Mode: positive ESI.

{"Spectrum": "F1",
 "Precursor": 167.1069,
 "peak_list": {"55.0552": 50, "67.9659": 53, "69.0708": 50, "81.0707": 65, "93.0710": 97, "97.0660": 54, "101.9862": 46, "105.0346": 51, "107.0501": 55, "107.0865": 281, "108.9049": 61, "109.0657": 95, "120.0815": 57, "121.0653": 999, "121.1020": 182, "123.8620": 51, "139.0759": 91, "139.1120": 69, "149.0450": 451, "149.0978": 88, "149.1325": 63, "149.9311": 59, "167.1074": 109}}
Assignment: Losses from the precursor: CH2O2 to 121.1020, C2H6O to 121.0653, C2H4O2 to 107.0865. Main product ions: 121.1020 C9H13+, 121.0653 C8H9O+, 107.0865 C8H11+, 93.0710 C7H9+. Likely formula C10H14O2 ([M+H]+, ion C10H15O2+). tR 18.0 min.

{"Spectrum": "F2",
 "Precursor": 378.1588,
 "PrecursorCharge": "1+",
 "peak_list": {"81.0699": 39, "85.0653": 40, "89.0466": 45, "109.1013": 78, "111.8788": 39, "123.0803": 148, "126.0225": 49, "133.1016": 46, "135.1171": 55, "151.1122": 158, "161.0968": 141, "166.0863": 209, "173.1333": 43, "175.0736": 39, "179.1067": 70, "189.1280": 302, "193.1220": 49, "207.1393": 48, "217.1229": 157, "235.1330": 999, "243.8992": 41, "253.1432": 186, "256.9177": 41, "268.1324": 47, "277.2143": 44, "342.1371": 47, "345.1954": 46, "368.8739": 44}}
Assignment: Small ions: 135.1171 C10H15+, 109.1013 C8H13+. Candidate ion formulas, none certain: C16H28NO7S+ 0.35. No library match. tR 18.2 min.

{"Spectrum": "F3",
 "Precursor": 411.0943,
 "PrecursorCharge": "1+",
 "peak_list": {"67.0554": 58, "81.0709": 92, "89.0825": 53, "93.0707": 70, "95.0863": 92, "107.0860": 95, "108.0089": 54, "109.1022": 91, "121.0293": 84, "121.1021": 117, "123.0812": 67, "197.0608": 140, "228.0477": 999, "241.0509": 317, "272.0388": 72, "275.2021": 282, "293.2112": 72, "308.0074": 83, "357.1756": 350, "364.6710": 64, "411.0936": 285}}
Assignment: Small ions: 121.1021 C9H13+, 107.0860 C8H11+, 95.0863 C7H11+. No formula scored well. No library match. tR 18.0 min.

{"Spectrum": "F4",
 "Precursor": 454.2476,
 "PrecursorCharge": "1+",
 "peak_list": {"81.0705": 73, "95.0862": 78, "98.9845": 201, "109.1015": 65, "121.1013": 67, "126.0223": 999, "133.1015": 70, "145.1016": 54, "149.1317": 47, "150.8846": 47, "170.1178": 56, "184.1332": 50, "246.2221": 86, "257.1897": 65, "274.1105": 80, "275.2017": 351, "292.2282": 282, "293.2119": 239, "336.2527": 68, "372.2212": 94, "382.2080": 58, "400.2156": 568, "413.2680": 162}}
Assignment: Losses from the precursor: 3 H2O to 400.2156. Small ions: 133.1015 C10H13+, 95.0862 C7H11+, 81.0705 C6H9+. Candidate ion formulas, none certain: C20H40NO8S+ 0.29. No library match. tR 17.6 min.

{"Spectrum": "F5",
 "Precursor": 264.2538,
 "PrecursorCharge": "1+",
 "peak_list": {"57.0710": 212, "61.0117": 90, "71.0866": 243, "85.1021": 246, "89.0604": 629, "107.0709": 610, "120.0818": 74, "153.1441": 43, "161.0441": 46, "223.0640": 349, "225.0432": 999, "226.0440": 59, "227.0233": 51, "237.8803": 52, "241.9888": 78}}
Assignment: Main product ions: 107.0709 C4H11O3+, 85.1021 C6H13+. Likely formula C14H30O3 ([M+NH4]+, ion C14H34NO3+). Likely class: Organooxygen compounds. tR 17.7 min.
Possible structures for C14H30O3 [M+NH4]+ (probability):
  2-(2-decoxyethoxy)ethanol, CCCCCCCCCCOCCOCCO: 0.23
  2-(2-decan-2-yloxyethoxy)ethanol, CCCCCCCCC(C)OCCOCCO: 0.05
  2-[2-(7-methylnonoxy)ethoxy]ethanol, CCC(C)CCCCCCOCCOCCO: 0.04
  other: 0.68

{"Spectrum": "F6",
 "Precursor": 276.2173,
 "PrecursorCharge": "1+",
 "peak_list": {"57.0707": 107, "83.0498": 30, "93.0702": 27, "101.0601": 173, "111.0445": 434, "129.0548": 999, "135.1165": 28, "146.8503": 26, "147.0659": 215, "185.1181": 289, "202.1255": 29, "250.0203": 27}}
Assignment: Main product ions: 147.0659 C6H11O4+, 129.0548 C6H9O3+, 111.0445 C6H7O2+. [M+NH4]+ of C14H26O4, probably dibutyladipate, CCCCOC(=O)CCCCC(=O)OCCCC. tR 18.1 min.
Possible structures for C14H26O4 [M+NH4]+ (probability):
  dibutyladipate, CCCCOC(=O)CCCCC(=O)OCCCC: 0.87
  Diisobutyl adipate, CC(C)COC(=O)CCCCC(=O)OCC(C)C: 0.03
  other: 0.10

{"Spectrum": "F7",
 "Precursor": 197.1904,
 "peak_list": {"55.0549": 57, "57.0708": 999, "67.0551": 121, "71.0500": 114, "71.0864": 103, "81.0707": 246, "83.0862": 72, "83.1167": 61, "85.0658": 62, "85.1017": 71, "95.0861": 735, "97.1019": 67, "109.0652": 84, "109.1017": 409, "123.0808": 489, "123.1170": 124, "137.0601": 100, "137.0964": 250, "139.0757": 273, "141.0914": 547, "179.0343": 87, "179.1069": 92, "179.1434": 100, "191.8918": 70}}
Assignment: Main product ions: 109.1017 C8H13+, 95.0861 C7H11+, 57.0708 C4H9+. Likely formula C13H24O ([M+H]+, ion C13H25O+). tR 17.9 min.

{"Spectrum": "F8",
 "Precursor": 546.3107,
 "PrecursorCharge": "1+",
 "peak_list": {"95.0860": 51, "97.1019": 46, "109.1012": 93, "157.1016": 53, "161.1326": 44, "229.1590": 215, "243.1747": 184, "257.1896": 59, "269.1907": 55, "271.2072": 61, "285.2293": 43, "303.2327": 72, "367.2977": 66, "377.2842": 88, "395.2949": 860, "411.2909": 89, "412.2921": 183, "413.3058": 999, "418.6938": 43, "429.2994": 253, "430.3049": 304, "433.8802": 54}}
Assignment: Small ions: 157.1016 C12H13+, 109.1012 C8H13+, 95.0860 C7H11+. No formula scored well. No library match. tR 17.9 min.

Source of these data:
Organism: Mus musculus
Instrument: Q-Exactive
Study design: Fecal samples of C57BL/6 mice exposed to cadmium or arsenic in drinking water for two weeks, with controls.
Method: nanoLC Q-Exactive positive DDA
Strain: C57BL/6
Time: 2 weeks exposure
Medium: drinking water
Material: feces
Project: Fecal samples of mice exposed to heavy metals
